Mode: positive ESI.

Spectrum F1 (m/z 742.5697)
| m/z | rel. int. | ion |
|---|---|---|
| 86.0970 | 999 | C5H12N+ |
| 184.0737 | 939 |  |
| 57.0707 | 586 | C4H9+ |
| 146.9820 | 476 | C2H5NaO4P+ |
| 683.4996 | 427 | C37H73NaO7P+ loss of C3H9N |
| 71.0863 | 348 | C5H11+ |
| 742.5720 | 322 | C40H82NNaO7P+ precursor |
| 601.5210 | 230 |  |
| 85.1018 | 222 | C6H13+ |
| 125.0002 | 208 |  |
| 71.0737 | 168 |  |
| 95.0861 | 163 | C7H11+ |
| 81.0706 | 145 | C6H9+ |
| 57.0343 | 143 | C3H5O+ |
| 67.0550 | 139 | C5H7+ |
| 537.5264 | 107 | C35H69O3+ |
| 69.0706 | 78 | C5H9+ |
| 60.0816 | 73 | C3H10N+ |
What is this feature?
Best ion formula, uncertain: C40H82NNaO7P+. Confidence 0.53. It comes off at 203 s.

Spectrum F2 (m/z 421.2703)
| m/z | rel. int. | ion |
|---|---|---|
| 183.0420 | 999 | C5H12O5P+ |
| 155.0105 | 918 | C3H8O5P+ |
| 98.9847 | 865 | H4O4P+ |
| 57.0707 | 127 | C4H9+ |
| 71.0862 | 95 | C5H11+ |
| 95.0860 | 90 | C7H11+ |
| 81.0705 | 59 | C6H9+ |
| 57.0343 | 52 | C3H5O+ |
| 85.1018 | 52 | C6H13+ |
| 67.0549 | 41 | C5H7+ |
| 83.0862 | 36 |  |
| 109.1016 | 35 |  |
| 97.1018 | 34 |  |
| 184.0738 | 24 |  |
| 69.0706 | 24 |  |
| 267.2687 | 23 |  |
| 123.1174 | 21 |  |
What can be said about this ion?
Best ion formula, uncertain: C21H42O6P+. Confidence 0.58. It comes off at 204 s.

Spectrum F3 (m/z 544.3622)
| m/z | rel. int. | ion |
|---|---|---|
| 133.1014 | 999 | C10H13+ |
| 184.0735 | 280 | C9H12O4+• |
| 91.0547 | 186 | C7H7+ |
| 104.1073 | 165 |  |
| 105.0702 | 150 | C8H9+ |
| 127.0757 | 118 | C7H11O2+ |
| 153.0912 | 111 | C9H13O2+ |
| 86.0971 | 107 |  |
| 231.1588 | 105 |  |
| 79.0550 | 82 | C6H7+ |
| 67.0550 | 81 | C5H7+ |
| 81.0706 | 75 | C6H9+ |
| 171.1020 | 75 | C9H15O3+ |
| 147.0810 | 73 | C10H11O+ |
| 57.0708 | 71 | C4H9+ |
| 93.0704 | 69 | C7H9+ |
| 149.0963 | 68 | C10H13O+ |
| 213.1486 | 67 | C12H21O3+ |
Identity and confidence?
Best ion formula, uncertain: C32H50NO6+. A better scan would help confirm this. Confidence 0.73. It comes off at 207 s.

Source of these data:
Species: Mus musculus
MS platform: Q Exactive Plus
Study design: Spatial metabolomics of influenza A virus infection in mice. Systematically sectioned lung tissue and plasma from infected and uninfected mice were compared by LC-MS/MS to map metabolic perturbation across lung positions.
This injection: health: healthy; material: lung tissue; method: C8 reverse phase, positive polarity, ddMS2, Q Exactive Plus; extract: methanol-water then dichloromethane-methanol; treatment: uninfected control
Dataset: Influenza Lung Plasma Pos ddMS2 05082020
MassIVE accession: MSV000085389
